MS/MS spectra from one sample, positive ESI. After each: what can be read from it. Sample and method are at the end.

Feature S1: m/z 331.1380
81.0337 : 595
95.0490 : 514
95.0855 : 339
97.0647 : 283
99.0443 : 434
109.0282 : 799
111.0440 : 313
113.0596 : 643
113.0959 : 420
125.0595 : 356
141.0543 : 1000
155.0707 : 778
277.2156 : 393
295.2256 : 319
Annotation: Ion formula probably C15H23O8+. Confidence 0.59. RT 4.7 min.
Peaks:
  155.0707 C8H11O3+ (C7H12O5 lost)
  141.0543 C7H9O3+ (C8H14O5 lost)
  125.0595 C7H9O2+
  113.0959 C7H13O+
  113.0596 C6H9O2+
  111.0440 C6H7O2+
  109.0282 C6H5O2+
  99.0443 C5H7O2+
  97.0647 C6H9O+
  95.0855 C7H11+
  95.0490 C6H7O+
  81.0337 C5H5O+

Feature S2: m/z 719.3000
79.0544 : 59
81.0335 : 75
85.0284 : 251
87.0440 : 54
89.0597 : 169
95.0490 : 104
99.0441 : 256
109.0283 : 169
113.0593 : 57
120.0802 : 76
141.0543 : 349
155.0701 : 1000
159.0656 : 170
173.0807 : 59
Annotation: Low-mass fragments fit 173.0807 C8H13O4+, 155.0701 C8H11O3+, 141.0543 C7H9O3+, 120.0802 C8H10N+, 113.0593 C6H9O2+, 109.0283 C6H5O2+, 99.0441 C5H7O2+, 95.0490 C6H7O+, 89.0597 C4H9O2+, 87.0440 C4H7O2+, 85.0284 C4H5O2+, 81.0335 C5H5O+, 79.0544 C6H7+. Formula: undetermined. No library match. RT 4.7 min.

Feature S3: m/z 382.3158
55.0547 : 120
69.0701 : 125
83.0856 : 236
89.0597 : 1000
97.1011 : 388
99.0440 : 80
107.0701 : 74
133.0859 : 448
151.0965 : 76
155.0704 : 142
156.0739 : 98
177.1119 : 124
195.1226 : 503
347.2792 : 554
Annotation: Likely formula C19H40O6 ([M+NH4]+, ion C19H44NO6+). Confidence 0.96. RT 4.7 min.
Structure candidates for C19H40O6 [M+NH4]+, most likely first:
  0.14 CCCCCCCCCC(O)COCCOCCOCCOCCO
  0.04 OCCCCCCCCCCCOCCOCCOCCOCCO (in silico)
  0.82 none of these
Peaks:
  347.2792 C19H39O5+ (H2O + NH3 lost)
  195.1226 C8H19O5+ (C11H25NO lost)
  177.1119 C8H17O4+
  155.0704 C8H11O3+
  151.0965 C6H15O4+
  133.0859 C6H13O3+
  107.0701 C4H11O3+
  99.0440 C5H7O2+
  97.1011 C7H13+
  89.0597 C4H9O2+
  83.0856 C6H11+
  69.0701 C5H9+
  55.0547 C4H7+

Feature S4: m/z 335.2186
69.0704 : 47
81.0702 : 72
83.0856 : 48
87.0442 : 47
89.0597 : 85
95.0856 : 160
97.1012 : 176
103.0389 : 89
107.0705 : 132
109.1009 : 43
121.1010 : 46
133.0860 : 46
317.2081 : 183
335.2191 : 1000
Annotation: Ion formula probably C18H32NaO4+. Another ion of the same compound would help confirm this. Confidence 0.80. RT 4.7 min.
Peaks:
  335.2191 C18H32NaO4+ (precursor)
  317.2081 C18H30NaO3+ (H2O lost)
  121.1010 C9H13+
  109.1009 C8H13+
  107.0705 C4H11O3+
  103.0389 C4H7O3+
  97.1012 C7H13+
  95.0856 C7H11+
  87.0442 C4H7O2+
  83.0856 C6H11+
  81.0702 C6H9+
  69.0704 C5H9+

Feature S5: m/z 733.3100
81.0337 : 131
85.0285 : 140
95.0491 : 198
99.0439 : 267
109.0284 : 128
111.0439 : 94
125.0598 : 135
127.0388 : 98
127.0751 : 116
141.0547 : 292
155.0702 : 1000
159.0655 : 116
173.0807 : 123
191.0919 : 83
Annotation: Low-mass fragments fit 173.0807 C8H13O4+, 159.0655 C7H11O4+, 155.0702 C8H11O3+, 141.0547 C7H9O3+, 127.0751 C7H11O2+, 127.0388 C6H7O3+, 125.0598 C7H9O2+, 111.0439 C6H7O2+, 109.0284 C6H5O2+, 99.0439 C5H7O2+, 95.0491 C6H7O+, 85.0285 C4H5O2+, 81.0337 C5H5O+. Tentative formulas, best first: C30H53O20+ (score 0.42, explains 100%). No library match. RT 4.7 min.

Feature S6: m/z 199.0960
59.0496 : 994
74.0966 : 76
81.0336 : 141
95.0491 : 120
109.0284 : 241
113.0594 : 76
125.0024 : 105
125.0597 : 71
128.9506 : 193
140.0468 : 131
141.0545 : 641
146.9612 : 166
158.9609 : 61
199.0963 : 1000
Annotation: Likely formula C10H14O4 ([M+H]+, ion C10H15O4+). This scan alone may not settle the call. Confidence 0.74. RT 4.7 min.
Peaks:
  199.0963 C10H15O4+ (precursor)
  141.0545 C7H9O3+ (C3H6O lost)
  140.0468 C7H8O3+•
  125.0597 C7H9O2+ (C3H6O2 lost)
  113.0594 C6H9O2+ (C4H6O2 lost)
  109.0284 C6H5O2+ (C4H10O2 lost)
  95.0491 C6H7O+ (C4H8O3 lost)
  81.0336 C5H5O+ (C5H10O3 lost)
  59.0496 C3H7O+ (C7H8O3 lost)

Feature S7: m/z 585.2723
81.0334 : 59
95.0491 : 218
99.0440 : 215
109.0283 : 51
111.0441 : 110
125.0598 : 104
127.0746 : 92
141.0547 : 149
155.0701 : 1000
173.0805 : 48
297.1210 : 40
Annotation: Likely formula C25H44O15 ([M+H]+, ion C25H45O15+). Confidence 0.76. RT 4.7 min.
Peaks:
  173.0805 C8H13O4+
  155.0701 C8H11O3+
  141.0547 C7H9O3+
  127.0746 C7H11O2+
  125.0598 C7H9O2+
  111.0441 C6H7O2+
  109.0283 C6H5O2+
  99.0440 C5H7O2+
  95.0491 C6H7O+
  81.0334 C5H5O+

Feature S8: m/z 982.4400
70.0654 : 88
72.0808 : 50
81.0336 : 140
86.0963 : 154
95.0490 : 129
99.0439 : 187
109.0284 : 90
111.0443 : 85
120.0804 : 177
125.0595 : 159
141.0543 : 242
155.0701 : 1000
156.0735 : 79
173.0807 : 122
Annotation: Low-mass fragments fit 173.0807 C8H13O4+, 155.0701 C8H11O3+, 141.0543 C7H9O3+, 125.0595 C7H9O2+, 120.0804 C8H10N+, 111.0443 C6H7O2+, 109.0284 C6H5O2+, 99.0439 C5H7O2+, 95.0490 C6H7O+, 86.0963 C5H12N+, 81.0336 C5H5O+, 72.0808 C4H10N+, 70.0654 C4H8N+. Formula: undetermined. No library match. RT 4.7 min.

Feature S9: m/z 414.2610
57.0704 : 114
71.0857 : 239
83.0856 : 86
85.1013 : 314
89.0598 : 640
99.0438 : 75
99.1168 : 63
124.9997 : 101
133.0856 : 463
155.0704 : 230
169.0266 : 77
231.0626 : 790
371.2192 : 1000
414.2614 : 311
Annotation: Ion formula probably C18H41NO7P+. Confidence 0.83. RT 4.7 min.
Peaks:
  414.2614 C18H41NO7P+ (precursor)
  371.2192 C16H36O7P+ (C2H5N lost)
  231.0626 C6H16O7P+ (C12H25N lost)
  169.0266 C4H10O5P+
  155.0704 C8H11O3+
  133.0856 C6H13O3+
  124.9997 C2H6O4P+
  99.1168 C7H15+
  99.0438 C5H7O2+
  89.0598 C4H9O2+
  85.1013 C6H13+
  83.0856 C6H11+
  71.0857 C5H11+
  57.0704 C4H9+

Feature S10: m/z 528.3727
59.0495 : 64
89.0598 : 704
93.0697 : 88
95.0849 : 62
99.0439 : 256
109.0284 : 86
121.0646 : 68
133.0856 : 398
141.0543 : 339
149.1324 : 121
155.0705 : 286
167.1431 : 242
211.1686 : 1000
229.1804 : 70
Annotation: Ion formula probably C25H54NO10+. The call may need more than this one scan. Confidence 0.54. RT 4.8 min.
Peaks:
  229.1804 C13H25O3+
  211.1686 C13H23O2+
  167.1431 C11H19O+
  155.0705 C8H11O3+
  149.1324 C11H17+
  141.0543 C7H9O3+
  133.0856 C6H13O3+
  121.0646 C8H9O+
  109.0284 C6H5O2+
  99.0439 C5H7O2+
  95.0849 C7H11+
  93.0697 C7H9+
  89.0598 C4H9O2+
  59.0495 C3H7O+

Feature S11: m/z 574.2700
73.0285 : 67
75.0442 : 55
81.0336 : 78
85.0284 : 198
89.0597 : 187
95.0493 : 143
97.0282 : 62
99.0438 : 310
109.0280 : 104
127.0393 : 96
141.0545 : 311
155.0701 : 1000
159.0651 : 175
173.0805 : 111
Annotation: Likely formula C23H40O15 ([M+NH4]+, ion C23H44NO15+). Confidence 0.80. RT 4.8 min.
Peaks:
  173.0805 C8H13O4+
  159.0651 C7H11O4+
  155.0701 C8H11O3+
  141.0545 C7H9O3+
  127.0393 C6H7O3+
  109.0280 C6H5O2+
  99.0438 C5H7O2+
  97.0282 C5H5O2+
  95.0493 C6H7O+
  89.0597 C4H9O2+
  85.0284 C4H5O2+
  81.0336 C5H5O+
  75.0442 C3H7O2+
  73.0285 C3H5O2+

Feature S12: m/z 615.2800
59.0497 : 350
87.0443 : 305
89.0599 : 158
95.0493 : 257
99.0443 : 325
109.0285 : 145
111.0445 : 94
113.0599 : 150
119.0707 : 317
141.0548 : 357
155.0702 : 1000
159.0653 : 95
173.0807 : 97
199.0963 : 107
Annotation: Tentative formulas, best first: C33H43O11+ (score 0.61, explains 94%). Top candidate: [M+H]+ of C33H42O11. If C33H43O11+: fragments: 199.0963 C10H15O4+, 173.0807 C8H13O4+, 159.0653 C7H11O4+, 155.0702 C8H11O3+, 141.0548 C7H9O3+, 119.0707 C5H11O3+, 113.0599 C6H9O2+, 111.0445 C6H7O2+, 109.0285 C6H5O2+, 99.0443 C5H7O2+, 95.0493 C6H7O+, 89.0599 C4H9O2+, 87.0443 C4H7O2+, 59.0497 C3H7O+. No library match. RT 4.8 min.

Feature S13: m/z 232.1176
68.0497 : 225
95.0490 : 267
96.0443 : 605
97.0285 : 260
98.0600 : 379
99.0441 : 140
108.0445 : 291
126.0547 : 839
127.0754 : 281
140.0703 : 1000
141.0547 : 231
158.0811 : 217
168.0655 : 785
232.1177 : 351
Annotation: Ion formula probably C10H18NO5+. Confidence 0.81. RT 4.8 min.
Peaks:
  232.1177 C10H18NO5+ (precursor)
  168.0655 C8H10NO3+ (C2H8O2 lost)
  158.0811 C7H12NO3+ (C3H6O2 lost)
  141.0547 C7H9O3+ (C3H9NO2 lost)
  140.0703 C7H10NO2+ (C3H8O3 lost)
  127.0754 C7H11O2+ (C3H7NO3 lost)
  126.0547 C6H8NO2+ (C4H10O3 lost)
  108.0445 C6H6NO+ (C4H12O4 lost)
  99.0441 C5H7O2+ (C5H11NO3 lost)
  98.0600 C5H8NO+ (C5H10O4 lost)
  97.0285 C5H5O2+ (C5H13NO3 lost)
  96.0443 C5H6NO+ (C5H12O4 lost)
  95.0490 C6H7O+ (C4H11NO4 lost)
  68.0497 C4H6N+ (C6H12O5 lost)

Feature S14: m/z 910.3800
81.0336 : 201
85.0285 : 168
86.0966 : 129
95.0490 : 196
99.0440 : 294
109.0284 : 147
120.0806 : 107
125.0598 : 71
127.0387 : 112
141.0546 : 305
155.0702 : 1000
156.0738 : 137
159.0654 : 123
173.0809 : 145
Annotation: Low-mass fragments fit 173.0809 C8H13O4+, 159.0654 C7H11O4+, 155.0702 C8H11O3+, 141.0546 C7H9O3+, 127.0387 C6H7O3+, 125.0598 C7H9O2+, 120.0806 C8H10N+, 109.0284 C6H5O2+, 99.0440 C5H7O2+, 95.0490 C6H7O+, 86.0966 C5H12N+, 85.0285 C4H5O2+, 81.0336 C5H5O+. Formula: undetermined. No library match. RT 4.8 min.

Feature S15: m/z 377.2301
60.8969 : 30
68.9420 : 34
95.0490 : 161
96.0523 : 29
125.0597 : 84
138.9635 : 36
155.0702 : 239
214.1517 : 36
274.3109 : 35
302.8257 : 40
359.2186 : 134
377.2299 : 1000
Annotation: Ion formula probably C20H34NaO5+. Confidence 0.66. RT 4.8 min.
Peaks:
  377.2299 C20H34NaO5+ (precursor)
  359.2186 C20H32NaO4+ (H2O lost)
  155.0702 C8H11O3+
  138.9635 C3NaO5+
  125.0597 C7H9O2+
  95.0490 C6H7O+

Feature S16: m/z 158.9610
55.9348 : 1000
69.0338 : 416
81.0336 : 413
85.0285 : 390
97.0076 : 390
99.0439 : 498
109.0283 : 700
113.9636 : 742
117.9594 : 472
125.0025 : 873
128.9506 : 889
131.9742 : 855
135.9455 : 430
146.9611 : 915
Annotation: Likely inorganic or metal-containing ion. Confidence 0.80. RT 4.8 min.

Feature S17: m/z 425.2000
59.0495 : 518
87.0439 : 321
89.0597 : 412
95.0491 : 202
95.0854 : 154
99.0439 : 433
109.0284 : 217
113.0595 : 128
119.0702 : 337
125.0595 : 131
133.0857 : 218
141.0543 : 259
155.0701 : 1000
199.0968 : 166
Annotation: Ion formula probably C18H33O11+. Confidence 0.71. RT 4.8 min.
Peaks:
  199.0968 C10H15O4+
  155.0701 C8H11O3+
  141.0543 C7H9O3+
  133.0857 C6H13O3+
  125.0595 C7H9O2+
  119.0702 C5H11O3+
  113.0595 C6H9O2+
  109.0284 C6H5O2+
  99.0439 C5H7O2+
  95.0854 C7H11+
  95.0491 C6H7O+
  89.0597 C4H9O2+
  87.0439 C4H7O2+
  59.0495 C3H7O+

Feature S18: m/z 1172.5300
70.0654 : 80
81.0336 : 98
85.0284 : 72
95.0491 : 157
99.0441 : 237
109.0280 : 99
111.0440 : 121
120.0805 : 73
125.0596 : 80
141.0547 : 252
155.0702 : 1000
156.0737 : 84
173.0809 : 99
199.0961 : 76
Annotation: Low-mass fragments fit 173.0809 C8H13O4+, 155.0702 C8H11O3+, 141.0547 C7H9O3+, 125.0596 C7H9O2+, 120.0805 C8H10N+, 111.0440 C6H7O2+, 109.0280 C6H5O2+, 99.0441 C5H7O2+, 95.0491 C6H7O+, 85.0284 C4H5O2+, 81.0336 C5H5O+, 70.0654 C4H8N+. Formula: undetermined. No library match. RT 4.8 min.

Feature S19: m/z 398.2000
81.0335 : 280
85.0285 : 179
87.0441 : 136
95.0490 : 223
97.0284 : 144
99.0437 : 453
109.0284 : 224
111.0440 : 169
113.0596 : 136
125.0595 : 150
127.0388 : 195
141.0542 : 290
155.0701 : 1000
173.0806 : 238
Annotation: Likely formula C16H28O10 ([M+NH4]+, ion C16H32NO10+). Confidence 0.82. RT 4.8 min.
Peaks:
  173.0806 C8H13O4+
  155.0701 C8H11O3+
  141.0542 C7H9O3+
  127.0388 C6H7O3+
  125.0595 C7H9O2+
  113.0596 C6H9O2+
  111.0440 C6H7O2+
  109.0284 C6H5O2+
  99.0437 C5H7O2+
  97.0284 C5H5O2+
  95.0490 C6H7O+
  87.0441 C4H7O2+
  85.0285 C4H5O2+
  81.0335 C5H5O+

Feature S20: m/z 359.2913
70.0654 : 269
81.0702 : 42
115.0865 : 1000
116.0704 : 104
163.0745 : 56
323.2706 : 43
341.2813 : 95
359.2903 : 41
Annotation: [M+H]+ of C19H38N2O4; probably 3-hydroxytetradecanoyl ornithine, CCCCCCCCCCCC(O)CC(=O)NC(CCCN)C(=O)O or a near isomer. Class: Carboxylic acids and derivatives. Confidence 0.83. RT 4.8 min.
Structure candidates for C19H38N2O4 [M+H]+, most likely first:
  0.83 3-hydroxytetradecanoyl ornithine, CCCCCCCCCCCC(O)CC(=O)NC(CCCN)C(=O)O
  0.17 none of these
Peaks:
  359.2903 C19H39N2O4+ (precursor)
  163.0745 C10H11O2+ (C9H28N2O2 lost)
  116.0704 C5H10NO2+
  115.0865 C5H11N2O+
  81.0702 C6H9+
  70.0654 C4H8N+

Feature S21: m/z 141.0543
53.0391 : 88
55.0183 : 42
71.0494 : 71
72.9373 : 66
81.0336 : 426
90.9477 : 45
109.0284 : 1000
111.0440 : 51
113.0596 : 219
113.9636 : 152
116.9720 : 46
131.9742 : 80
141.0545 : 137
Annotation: Likely formula C7H8O3 ([M+H]+, ion C7H9O3+). Confidence 0.82. RT 4.8 min.
Peaks:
  141.0545 C7H9O3+ (precursor)
  113.0596 C6H9O2+ (CO lost)
  111.0440 C6H7O2+ (CH2O lost)
  109.0284 C6H5O2+ (CH4O lost)
  81.0336 C5H5O+ (C2H4O2 lost)
  71.0494 C4H7O+ (C3H2O2 lost)
  55.0183 C3H3O+ (C4H6O2 lost)
  53.0391 C4H5+ (C3H4O3 lost)

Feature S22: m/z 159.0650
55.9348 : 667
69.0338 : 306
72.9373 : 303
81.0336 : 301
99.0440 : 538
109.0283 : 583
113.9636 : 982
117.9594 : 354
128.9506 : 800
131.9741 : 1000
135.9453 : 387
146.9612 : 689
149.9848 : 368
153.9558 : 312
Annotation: Ion formula probably C7H11O4+. Much of the strong signal is not assigned to this ion. RT 4.8 min.

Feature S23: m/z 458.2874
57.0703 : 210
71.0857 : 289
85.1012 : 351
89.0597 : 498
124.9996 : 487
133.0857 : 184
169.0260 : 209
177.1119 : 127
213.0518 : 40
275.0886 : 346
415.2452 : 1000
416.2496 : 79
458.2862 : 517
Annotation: Low-mass fragments fit 133.0857 C6H13O3+, 89.0597 C4H9O2+, 85.1012 C6H13+, 71.0857 C5H11+, 57.0703 C4H9+. Tentative formulas, best first: C20H45NO8P+ (score 0.20, explains 90%). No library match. RT 4.9 min.

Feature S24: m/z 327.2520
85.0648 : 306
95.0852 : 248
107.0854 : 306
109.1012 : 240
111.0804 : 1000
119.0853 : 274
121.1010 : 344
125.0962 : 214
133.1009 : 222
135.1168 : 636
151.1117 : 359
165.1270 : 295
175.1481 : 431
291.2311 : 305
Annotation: Likely formula C19H34O4 ([M+H]+, ion C19H35O4+). Confidence 0.74. RT 4.9 min.
Peaks:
  291.2311 C19H31O2+ (2 H2O lost)
  175.1481 C13H19+ (C6H16O4 lost)
  165.1270 C11H17O+ (C8H18O3 lost)
  151.1117 C10H15O+ (C9H20O3 lost)
  135.1168 C10H15+ (C9H20O4 lost)
  133.1009 C10H13+ (C9H22O4 lost)
  125.0962 C8H13O+
  121.1010 C9H13+
  119.0853 C9H11+
  111.0804 C7H11O+
  109.1012 C8H13+
  107.0854 C8H11+
  95.0852 C7H11+
  85.0648 C5H9O+

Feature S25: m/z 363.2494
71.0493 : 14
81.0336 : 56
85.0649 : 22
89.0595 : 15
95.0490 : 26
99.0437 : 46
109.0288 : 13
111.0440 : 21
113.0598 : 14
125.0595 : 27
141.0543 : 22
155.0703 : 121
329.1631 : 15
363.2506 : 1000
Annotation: Low-mass fragments fit 155.0703 C8H11O3+, 141.0543 C7H9O3+, 125.0595 C7H9O2+, 113.0598 C6H9O2+, 111.0440 C6H7O2+, 109.0288 C6H5O2+, 99.0437 C5H7O2+, 95.0490 C6H7O+, 89.0595 C4H9O2+, 85.0649 C5H9O+, 81.0336 C5H5O+, 71.0493 C4H7O+. Tentative formulas, best first: C17H35N2O6+ (score 0.09, explains 74%). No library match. RT 4.9 min.

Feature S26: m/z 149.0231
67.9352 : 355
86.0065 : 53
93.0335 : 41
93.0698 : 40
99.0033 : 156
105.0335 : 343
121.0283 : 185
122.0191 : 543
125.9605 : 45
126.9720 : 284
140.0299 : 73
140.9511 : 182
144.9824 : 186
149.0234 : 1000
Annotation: The ion is C8H5O3+. This scan alone may not settle the call. RT 4.9 min.

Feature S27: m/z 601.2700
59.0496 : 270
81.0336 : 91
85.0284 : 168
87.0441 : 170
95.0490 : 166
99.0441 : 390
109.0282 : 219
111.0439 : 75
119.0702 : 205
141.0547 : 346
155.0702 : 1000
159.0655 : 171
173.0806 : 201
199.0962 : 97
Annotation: Ion formula probably C25H45O16+. Confidence 0.64. RT 4.9 min.
Peaks:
  199.0962 C10H15O4+
  173.0806 C8H13O4+
  159.0655 C7H11O4+
  155.0702 C8H11O3+
  141.0547 C7H9O3+
  119.0702 C5H11O3+
  111.0439 C6H7O2+
  109.0282 C6H5O2+
  99.0441 C5H7O2+
  95.0490 C6H7O+
  87.0441 C4H7O2+
  85.0284 C4H5O2+
  81.0336 C5H5O+
  59.0496 C3H7O+

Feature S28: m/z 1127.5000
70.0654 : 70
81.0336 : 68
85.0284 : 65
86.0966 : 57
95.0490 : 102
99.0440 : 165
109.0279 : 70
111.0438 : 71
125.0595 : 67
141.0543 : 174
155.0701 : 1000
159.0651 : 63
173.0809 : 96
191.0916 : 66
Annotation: Low-mass fragments fit 173.0809 C8H13O4+, 159.0651 C7H11O4+, 155.0701 C8H11O3+, 141.0543 C7H9O3+, 125.0595 C7H9O2+, 111.0438 C6H7O2+, 99.0440 C5H7O2+, 95.0490 C6H7O+, 86.0966 C5H12N+, 85.0284 C4H5O2+, 81.0336 C5H5O+, 70.0654 C4H8N+. Formula: undetermined. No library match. RT 4.9 min.

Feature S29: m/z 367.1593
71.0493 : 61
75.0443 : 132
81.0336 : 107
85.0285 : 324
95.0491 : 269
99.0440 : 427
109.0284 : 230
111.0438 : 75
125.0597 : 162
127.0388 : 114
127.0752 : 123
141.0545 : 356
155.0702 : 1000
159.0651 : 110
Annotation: Ion formula probably C15H27O10+. Confidence 0.88. RT 4.9 min.
Peaks:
  159.0651 C7H11O4+
  155.0702 C8H11O3+
  141.0545 C7H9O3+
  127.0752 C7H11O2+
  127.0388 C6H7O3+
  125.0597 C7H9O2+
  111.0438 C6H7O2+
  109.0284 C6H5O2+
  99.0440 C5H7O2+
  95.0491 C6H7O+
  85.0285 C4H5O2+
  81.0336 C5H5O+
  75.0443 C3H7O2+
  71.0493 C4H7O+

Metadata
Source: Homo sapiens
Acquired on: Q Exactive
Study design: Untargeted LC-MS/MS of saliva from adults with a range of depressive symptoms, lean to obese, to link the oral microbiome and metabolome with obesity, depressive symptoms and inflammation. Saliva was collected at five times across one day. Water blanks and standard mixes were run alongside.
Material: saliva
Time: 19:00 h
Extract: 80% methanol
Data set: SEED - Saliva Dataset
